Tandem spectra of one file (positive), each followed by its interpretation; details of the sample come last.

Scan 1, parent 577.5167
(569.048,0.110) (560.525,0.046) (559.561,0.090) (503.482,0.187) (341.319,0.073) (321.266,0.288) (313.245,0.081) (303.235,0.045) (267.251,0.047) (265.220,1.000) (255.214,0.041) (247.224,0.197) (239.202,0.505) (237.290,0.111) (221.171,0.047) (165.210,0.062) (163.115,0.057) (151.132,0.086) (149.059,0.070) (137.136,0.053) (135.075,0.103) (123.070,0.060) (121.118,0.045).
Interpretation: Tentative composition C37H69O4+. A better scan would help confirm this. It comes off at 64.3 min.

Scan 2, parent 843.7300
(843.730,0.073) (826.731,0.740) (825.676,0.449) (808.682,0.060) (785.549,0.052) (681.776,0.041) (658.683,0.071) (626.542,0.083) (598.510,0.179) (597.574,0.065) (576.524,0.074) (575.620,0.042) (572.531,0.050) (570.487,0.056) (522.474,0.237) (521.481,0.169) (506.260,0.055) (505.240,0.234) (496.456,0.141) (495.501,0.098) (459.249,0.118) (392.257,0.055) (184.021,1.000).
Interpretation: Tentative composition C49H100N2O6P+. A better scan would help confirm this. Much of the strong signal is not assigned to this ion. It comes off at 64.1 min.

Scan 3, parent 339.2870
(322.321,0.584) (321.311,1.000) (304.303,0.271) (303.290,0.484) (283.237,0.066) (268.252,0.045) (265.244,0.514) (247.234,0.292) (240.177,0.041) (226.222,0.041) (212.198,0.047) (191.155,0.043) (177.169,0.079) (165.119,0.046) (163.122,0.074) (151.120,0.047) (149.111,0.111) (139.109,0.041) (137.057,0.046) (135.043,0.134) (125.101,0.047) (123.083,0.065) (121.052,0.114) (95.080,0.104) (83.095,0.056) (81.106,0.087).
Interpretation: The ion is C21H39O3+. A better scan would help confirm this. Much of the strong signal is not assigned to this ion. It comes off at 63.8 min.

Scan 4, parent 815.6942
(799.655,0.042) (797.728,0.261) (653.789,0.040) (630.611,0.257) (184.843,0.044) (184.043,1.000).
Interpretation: Tentatively the lipid SM 42:1;O2 (C47H96N2O6P, [M]+). A better scan would help confirm this. (p = 0.63). It comes off at 64.2 min.

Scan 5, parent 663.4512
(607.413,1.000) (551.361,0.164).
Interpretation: The ion is C42H64O4P+. A better scan would help confirm this. Much of the strong signal is not assigned to this ion. It comes off at 64.3 min.

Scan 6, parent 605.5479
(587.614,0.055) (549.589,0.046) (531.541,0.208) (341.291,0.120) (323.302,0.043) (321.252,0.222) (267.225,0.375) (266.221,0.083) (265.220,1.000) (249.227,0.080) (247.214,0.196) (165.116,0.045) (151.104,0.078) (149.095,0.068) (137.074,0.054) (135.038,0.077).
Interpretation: The ion is C39H73O4+. A better scan would help confirm this. It comes off at 64.3 min.

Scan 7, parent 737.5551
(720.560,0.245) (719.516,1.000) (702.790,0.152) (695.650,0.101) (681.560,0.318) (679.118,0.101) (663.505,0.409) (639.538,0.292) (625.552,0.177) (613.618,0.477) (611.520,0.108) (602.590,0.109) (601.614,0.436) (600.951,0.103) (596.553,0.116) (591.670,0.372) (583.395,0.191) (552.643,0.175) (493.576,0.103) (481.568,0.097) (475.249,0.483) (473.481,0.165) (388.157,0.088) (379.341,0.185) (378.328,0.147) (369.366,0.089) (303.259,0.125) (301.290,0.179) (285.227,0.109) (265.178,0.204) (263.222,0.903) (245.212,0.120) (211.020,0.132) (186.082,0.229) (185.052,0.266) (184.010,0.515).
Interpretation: Tentative composition C42H78N2O6P+. A better scan would help confirm this. It comes off at 64.1 min.

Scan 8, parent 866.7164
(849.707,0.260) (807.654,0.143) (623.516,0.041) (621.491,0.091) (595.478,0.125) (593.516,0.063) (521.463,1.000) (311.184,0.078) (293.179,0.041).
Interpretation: Tentative composition C55H96NO6+. It comes off at 63.9 min.

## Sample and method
Organism: Homo sapiens
MS platform: LTQ Orbitrap Velos
Preparation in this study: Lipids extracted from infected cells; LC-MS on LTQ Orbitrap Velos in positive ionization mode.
This injection: method: lipidomics, positive ionization, LTQ Orbitrap Velos; treatment: icSARS-CoV infection; material: cells; dose: MOI 5; strain: 2B4; time: 36 h post-infection
Project: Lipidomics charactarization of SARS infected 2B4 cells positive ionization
